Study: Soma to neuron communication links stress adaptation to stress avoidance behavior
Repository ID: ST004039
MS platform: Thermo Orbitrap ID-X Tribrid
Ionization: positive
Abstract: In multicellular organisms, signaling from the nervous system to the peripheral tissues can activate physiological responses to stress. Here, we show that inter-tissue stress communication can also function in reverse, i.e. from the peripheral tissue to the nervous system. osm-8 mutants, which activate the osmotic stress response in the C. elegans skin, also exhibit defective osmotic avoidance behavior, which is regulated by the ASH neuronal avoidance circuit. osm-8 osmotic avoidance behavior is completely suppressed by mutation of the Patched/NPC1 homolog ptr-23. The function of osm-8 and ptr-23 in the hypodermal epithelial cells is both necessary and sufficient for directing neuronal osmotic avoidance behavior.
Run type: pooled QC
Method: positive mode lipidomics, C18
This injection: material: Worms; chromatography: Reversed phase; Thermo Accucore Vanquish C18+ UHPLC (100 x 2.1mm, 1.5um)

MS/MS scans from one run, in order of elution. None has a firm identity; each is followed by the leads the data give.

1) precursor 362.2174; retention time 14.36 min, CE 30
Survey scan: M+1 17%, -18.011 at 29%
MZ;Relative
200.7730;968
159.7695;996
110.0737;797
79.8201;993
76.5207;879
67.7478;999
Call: Ion formula probably C17H32NO7+. This scan alone may not settle the call. Much of the strong signal is not assigned to this ion.

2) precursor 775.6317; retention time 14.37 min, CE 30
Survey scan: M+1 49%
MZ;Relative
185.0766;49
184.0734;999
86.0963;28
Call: Likely the lipid SM 38:1;O3 (C43H88N2O7P, [M]+). Estimated probability 0.85.
Annotated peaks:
- 184.0734 = C5H15NO4P+

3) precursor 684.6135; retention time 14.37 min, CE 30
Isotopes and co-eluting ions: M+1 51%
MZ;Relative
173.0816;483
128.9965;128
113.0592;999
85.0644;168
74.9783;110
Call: Ion formula probably C41H82NO6+. This scan alone may not settle the call. Estimated probability 0.80.
Annotated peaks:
- 113.0592 = C6H9O2+
- 85.0644 = C5H9O+

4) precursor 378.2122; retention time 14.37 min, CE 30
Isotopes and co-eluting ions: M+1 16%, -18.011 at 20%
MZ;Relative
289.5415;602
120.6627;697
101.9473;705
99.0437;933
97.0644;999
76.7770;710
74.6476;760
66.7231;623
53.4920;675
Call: The ion is C17H32NO8+. This scan alone may not settle the call. Much of the strong signal is not assigned to this ion.

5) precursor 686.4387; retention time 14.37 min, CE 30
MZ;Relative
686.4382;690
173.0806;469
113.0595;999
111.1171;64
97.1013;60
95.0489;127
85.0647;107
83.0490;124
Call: Fragments with one fitting formula: 173.0806 C8H13O4+, 113.0595 C6H9O2+, 111.1171 C8H15+, 97.1013 C7H13+, 95.0489 C6H7O+, 85.0647 C5H9O+, 83.0490 C5H7O+. The spectrum may be mixed.

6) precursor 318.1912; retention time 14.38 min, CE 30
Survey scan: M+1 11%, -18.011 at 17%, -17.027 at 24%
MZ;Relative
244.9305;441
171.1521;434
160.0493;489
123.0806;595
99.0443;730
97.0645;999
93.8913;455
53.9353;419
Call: Ion formula probably C15H28NO6+. This scan alone may not settle the call. Estimated probability 0.84.
Annotated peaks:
- 123.0806 = C8H11O+
- 99.0443 = C5H7O2+
- 97.0645 = C6H9O+

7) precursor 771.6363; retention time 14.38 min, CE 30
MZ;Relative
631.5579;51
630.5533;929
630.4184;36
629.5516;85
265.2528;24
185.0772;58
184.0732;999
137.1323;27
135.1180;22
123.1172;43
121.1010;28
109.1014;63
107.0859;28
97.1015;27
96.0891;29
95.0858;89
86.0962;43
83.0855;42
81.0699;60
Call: Fragments with one fitting formula: 109.1014 C8H13+, 95.0858 C7H11+, 81.0699 C6H9+. The spectrum may be mixed.

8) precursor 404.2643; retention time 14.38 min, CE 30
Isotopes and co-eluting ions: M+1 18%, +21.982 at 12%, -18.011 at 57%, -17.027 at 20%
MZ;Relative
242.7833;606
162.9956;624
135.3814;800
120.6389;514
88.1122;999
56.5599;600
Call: Ion formula probably C20H38NO7+. This scan alone may not settle the call. Much of the strong signal is not assigned to this ion.

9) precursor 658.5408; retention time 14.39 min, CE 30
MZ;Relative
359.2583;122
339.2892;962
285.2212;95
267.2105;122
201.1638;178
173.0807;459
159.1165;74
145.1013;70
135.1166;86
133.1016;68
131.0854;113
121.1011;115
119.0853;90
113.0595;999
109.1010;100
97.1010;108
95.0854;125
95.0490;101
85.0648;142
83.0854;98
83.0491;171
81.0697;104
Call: Ion formula probably C41H72NO5+. The spectrum may be mixed.
Annotated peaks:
- 359.2583 = C23H35O3+
- 339.2892 = C21H39O3+
- 285.2212 = C20H29O+
- 267.2105 = C20H27+
- 201.1638 = C15H21+
- 173.0807 = C8H13O4+
- 159.1165 = C12H15+
- 145.1013 = C11H13+
- 135.1166 = C10H15+
- 133.1016 = C10H13+
- 131.0854 = C10H11+
- 121.1011 = C9H13+
- 119.0853 = C9H11+
- 113.0595 = C6H9O2+
- 109.1010 = C8H13+
- 97.1010 = C7H13+
- 95.0854 = C7H11+
- 95.0490 = C6H7O+
- 85.0648 = C5H9O+
- 83.0854 = C6H11+
- 83.0491 = C5H7O+
- 81.0697 = C6H9+

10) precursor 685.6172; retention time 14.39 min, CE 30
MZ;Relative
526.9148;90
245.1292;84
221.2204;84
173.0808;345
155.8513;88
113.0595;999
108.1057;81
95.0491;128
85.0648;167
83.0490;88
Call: Ion formula probably C41H82NO6+. The selected precursor is its M+1 isotope peak. Estimated probability 0.77.

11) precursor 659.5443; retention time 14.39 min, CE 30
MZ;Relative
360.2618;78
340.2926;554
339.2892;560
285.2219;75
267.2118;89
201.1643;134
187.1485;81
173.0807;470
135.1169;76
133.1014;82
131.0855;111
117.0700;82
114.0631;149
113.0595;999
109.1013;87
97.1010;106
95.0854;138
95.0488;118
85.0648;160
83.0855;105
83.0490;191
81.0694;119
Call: Ion formula probably C41H72NO5+. The spectrum may be mixed.

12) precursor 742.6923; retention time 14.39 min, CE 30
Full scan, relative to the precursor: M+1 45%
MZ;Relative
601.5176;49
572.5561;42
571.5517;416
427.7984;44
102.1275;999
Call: Fragments with one fitting formula: 102.1275 C6H16N+. Candidate ion formulas, none certain: C45H92NO6+ 0.76.

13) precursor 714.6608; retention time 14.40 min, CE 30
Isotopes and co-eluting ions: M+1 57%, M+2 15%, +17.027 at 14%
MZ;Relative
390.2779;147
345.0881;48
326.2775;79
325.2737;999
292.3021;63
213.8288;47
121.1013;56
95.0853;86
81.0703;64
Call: Candidate ion formulas, none certain: C43H88NO6+ 0.86. The first would be C43H84O6 as [M+NH4]+. Under C43H88NO6+: peaks explained: 325.2737 C20H37O3+, 121.1013 C9H13+, 95.0853 C7H11+, 81.0703 C6H9+.

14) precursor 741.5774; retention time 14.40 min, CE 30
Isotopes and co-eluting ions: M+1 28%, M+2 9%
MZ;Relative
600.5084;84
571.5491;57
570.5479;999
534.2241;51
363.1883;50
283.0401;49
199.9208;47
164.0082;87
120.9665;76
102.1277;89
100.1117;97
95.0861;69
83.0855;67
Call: Fragments with one fitting formula: 102.1277 C6H16N+, 100.1117 C6H14N+, 83.0855 C6H11+.

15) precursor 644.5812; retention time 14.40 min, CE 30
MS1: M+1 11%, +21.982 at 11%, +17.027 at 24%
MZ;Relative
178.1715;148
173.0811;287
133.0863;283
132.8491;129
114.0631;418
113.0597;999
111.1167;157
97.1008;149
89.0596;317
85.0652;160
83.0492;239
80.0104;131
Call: Fragments with one fitting formula: 113.0597 C6H9O2+, 111.1167 C8H15+, 97.1008 C7H13+, 89.0596 C4H9O2+, 83.0492 C5H7O+. Commonly read as 89.0596 (polyethylene glycol unit), though other structures fit.

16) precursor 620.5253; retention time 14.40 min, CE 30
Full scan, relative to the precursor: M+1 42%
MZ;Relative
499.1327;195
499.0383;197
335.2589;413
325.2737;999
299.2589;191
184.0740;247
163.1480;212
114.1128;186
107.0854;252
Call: Likely formula C38H66O5 ([M+NH4]+, ion C38H70NO5+). Estimated probability 0.81.
Annotated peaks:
- 325.2737 = C20H37O3+
- 163.1480 = C12H19+
- 107.0854 = C8H11+

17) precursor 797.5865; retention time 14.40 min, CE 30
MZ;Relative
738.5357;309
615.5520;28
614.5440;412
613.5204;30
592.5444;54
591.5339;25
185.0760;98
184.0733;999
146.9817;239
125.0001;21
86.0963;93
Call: Ion formula probably C45H83NO8P+. The spectrum may be mixed.

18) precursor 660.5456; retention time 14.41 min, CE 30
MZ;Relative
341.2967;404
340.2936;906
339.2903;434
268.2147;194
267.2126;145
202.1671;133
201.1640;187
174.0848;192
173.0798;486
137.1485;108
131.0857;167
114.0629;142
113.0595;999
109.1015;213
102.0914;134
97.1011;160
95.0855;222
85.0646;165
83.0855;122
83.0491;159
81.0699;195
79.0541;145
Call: Fragments with one fitting formula: 131.0857 C10H11+, 113.0595 C6H9O2+, 109.1015 C8H13+, 102.0914 C5H12NO+, 97.1011 C7H13+, 95.0855 C7H11+, 85.0646 C5H9O+, 83.0855 C6H11+, 83.0491 C5H7O+, 81.0699 C6H9+, 79.0541 C6H7+. The spectrum may be mixed.

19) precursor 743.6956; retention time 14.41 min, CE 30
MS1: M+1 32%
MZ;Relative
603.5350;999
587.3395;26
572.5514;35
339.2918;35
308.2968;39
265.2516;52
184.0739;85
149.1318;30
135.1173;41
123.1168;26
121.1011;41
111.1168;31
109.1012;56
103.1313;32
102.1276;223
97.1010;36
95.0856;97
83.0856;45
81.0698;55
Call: Fragments with one fitting formula: 109.1012 C8H13+, 102.1276 C6H16N+, 95.0856 C7H11+, 81.0698 C6H9+.

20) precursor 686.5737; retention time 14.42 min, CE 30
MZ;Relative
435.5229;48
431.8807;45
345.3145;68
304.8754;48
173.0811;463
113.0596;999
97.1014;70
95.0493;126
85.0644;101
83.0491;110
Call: Fragments with one fitting formula: 173.0811 C8H13O4+, 113.0596 C6H9O2+, 97.1014 C7H13+, 95.0493 C6H7O+, 85.0644 C5H9O+, 83.0491 C5H7O+. The spectrum may be mixed.

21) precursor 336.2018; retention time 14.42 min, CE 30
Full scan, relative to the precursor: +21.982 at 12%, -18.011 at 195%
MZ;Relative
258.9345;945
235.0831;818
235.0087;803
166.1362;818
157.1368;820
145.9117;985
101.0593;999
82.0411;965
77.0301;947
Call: Ion formula probably C15H30NO7+. This ion alone may not settle the call. Much of the strong signal is not assigned to this ion.

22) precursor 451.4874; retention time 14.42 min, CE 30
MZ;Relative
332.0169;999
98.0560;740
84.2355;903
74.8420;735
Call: Ion formula probably C31H63O+. This ion alone may not settle the call. Much of the strong signal is not assigned to this ion. The spectrum may be mixed.
